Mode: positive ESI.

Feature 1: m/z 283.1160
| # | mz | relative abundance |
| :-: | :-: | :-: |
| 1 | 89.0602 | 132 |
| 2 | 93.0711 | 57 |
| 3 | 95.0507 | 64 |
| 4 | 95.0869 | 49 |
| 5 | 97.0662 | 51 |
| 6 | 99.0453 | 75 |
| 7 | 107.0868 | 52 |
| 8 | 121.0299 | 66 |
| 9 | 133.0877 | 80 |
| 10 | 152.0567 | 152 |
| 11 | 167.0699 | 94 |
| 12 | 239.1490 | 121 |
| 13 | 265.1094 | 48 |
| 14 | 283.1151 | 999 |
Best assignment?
By mass alone: 89.0602 C4H9O2+. Observed at 45 s.

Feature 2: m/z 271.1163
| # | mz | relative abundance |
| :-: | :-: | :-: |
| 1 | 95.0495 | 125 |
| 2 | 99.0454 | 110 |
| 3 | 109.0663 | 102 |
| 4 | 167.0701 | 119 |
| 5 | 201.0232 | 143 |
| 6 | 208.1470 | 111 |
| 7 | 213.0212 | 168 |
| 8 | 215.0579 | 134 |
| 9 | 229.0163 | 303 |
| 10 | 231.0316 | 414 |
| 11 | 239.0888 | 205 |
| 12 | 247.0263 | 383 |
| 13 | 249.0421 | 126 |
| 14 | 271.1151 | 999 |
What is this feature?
By mass alone: 95.0495 C6H7O+. Observed at 45 s.

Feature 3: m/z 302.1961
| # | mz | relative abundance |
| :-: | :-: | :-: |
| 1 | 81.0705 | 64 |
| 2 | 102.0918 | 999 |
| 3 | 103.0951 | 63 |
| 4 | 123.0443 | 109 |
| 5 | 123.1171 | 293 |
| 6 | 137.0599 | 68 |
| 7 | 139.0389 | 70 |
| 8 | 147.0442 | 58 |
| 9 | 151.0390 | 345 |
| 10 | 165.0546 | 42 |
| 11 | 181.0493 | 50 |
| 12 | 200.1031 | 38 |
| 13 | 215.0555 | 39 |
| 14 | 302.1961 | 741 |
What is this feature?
[M+H]+ of C15H27NO5, probably CC1(C)CC(OC(=O)CCC(=O)O)CC(C)(C)N1CCO. Observed at 45 s.
Annotated peaks: 81.0705: C6H9+ | 102.0918: C5H12NO+ | 123.0443: C7H7O2+ (loss of C8H21NO3) | 123.1171: C9H15+ (loss of C6H13NO5) | 137.0599: C8H9O2+ (loss of C7H19NO3) | 139.0389: C7H7O3+ (loss of C8H21NO2) | 147.0442: C9H7O2+ (loss of C6H21NO3) | 151.0390: C8H7O3+ (loss of C7H21NO2) | 165.0546: C9H9O3+ (loss of C6H19NO2) | 302.1961: precursor
Chance of each structure for C15H27NO5 [M+H]+: 0.71 CC1(C)CC(OC(=O)CCC(=O)O)CC(C)(C)N1CCO | 0.29 none of these

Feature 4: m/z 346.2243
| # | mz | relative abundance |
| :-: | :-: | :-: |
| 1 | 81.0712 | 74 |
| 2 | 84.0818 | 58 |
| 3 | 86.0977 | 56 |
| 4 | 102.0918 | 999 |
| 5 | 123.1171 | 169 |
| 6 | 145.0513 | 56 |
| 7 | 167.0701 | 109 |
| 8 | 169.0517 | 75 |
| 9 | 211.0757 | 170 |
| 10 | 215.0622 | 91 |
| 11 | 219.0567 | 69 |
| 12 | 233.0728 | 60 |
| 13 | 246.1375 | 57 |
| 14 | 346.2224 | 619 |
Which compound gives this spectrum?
Likely formula C17H31NO6 ([M+H]+, ion C17H32NO6+). A better scan would help confirm this. Observed at 45 s.
Annotated peaks: 84.0818: C5H10N+ | 102.0918: C5H12NO+ | 123.1171: C9H15+ | 167.0701: C9H11O3+ (loss of C8H21NO3) | 346.2224: precursor
Chance of each structure for C17H31NO6 [M+H]+: 0.13 CC1(C)CC(O)CC(C)(C)N1CCOC(=O)CCC(=O)OCCO (in silico) | 0.04 COC(=O)CC(OCCN1C(C)(C)CC(O)CC1(C)C)C(=O)OC | 0.83 none of these

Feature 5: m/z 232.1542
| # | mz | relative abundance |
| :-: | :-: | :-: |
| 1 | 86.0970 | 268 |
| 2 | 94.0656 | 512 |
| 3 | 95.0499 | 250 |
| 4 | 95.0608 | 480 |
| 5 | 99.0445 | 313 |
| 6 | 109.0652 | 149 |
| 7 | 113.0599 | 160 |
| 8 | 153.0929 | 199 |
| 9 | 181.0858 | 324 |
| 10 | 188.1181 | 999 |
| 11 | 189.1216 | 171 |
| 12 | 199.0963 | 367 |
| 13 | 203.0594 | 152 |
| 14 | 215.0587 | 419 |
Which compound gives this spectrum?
Tentative composition C11H22NO4+. Much of the strong signal is not assigned to this ion. Observed at 45 s.

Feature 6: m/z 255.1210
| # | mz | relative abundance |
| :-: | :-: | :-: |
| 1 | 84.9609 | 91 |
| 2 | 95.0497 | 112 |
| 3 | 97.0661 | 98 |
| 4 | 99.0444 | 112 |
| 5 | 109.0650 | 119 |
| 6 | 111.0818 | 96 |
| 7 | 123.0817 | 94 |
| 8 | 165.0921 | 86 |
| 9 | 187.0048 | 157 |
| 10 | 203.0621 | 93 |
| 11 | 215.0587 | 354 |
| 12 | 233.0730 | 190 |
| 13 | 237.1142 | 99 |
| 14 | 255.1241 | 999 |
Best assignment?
By mass alone: 109.0650 C7H9O+, 99.0444 C5H7O2+. Observed at 46 s.

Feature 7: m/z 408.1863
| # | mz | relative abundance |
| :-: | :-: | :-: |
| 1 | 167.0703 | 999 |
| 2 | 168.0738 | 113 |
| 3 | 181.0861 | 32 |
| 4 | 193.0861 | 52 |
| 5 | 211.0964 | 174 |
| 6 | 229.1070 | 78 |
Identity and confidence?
Tentatively COc1cc(CC(O)CO)cc(OC)c1OC1OC(CO)C(O)C(O)C1O or a related isomer (C17H26O10, [M+NH4]+). Observed at 46 s.
Annotated peaks: 167.0703: C9H11O3+ | 193.0861: C11H13O3+ | 211.0964: C11H15O4+ (loss of C6H15NO6) | 229.1070: C11H17O5+ (loss of C6H13NO5)
Chance of each structure for C17H26O10 [M+NH4]+: 0.53 COc1cc(CC(O)CO)cc(OC)c1OC1OC(CO)C(O)C(O)C1O | 0.10 Todatriol glucoside, COc1cc(CC(O)COC2OC(CO)C(O)C(O)C2O)cc(O)c1OC | 0.06 COc1cc(CC(O)COC2OC(CO)C(O)C(O)C2O)cc(OC)c1O | 0.31 none of these

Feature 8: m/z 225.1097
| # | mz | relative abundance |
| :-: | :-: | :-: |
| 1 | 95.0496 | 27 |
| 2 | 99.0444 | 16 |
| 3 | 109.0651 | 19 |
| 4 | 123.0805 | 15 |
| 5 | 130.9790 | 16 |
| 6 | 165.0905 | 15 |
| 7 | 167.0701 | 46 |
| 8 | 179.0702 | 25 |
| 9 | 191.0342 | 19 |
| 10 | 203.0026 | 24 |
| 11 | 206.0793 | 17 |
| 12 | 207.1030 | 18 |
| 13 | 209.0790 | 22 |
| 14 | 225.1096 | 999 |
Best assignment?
Likely formula C10H18O4 ([M+Na]+, ion C10H18NaO4+). Observed at 47 s.

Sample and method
Listed for the study as a whole: Homo sapiens, environmental samples
Mass spectrometer: Orbitrap (Q-Exactive)
Preparation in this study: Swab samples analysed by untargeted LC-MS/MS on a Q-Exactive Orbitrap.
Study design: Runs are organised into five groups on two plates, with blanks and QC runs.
Material: swab
Repository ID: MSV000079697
